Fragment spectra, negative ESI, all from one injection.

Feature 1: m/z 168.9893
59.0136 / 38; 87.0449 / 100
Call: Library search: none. No confident formula. Retention 11.1 min. CE 25.

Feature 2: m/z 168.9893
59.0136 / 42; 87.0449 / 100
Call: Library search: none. No confident formula. Retention 11.1 min. CE 25.

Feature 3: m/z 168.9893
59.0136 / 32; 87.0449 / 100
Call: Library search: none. No confident formula. Retention 11.1 min. CE 25.

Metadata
Mass spectrometer: Thermo Scientific Orbitrap Fusion
Run type: blank
Study: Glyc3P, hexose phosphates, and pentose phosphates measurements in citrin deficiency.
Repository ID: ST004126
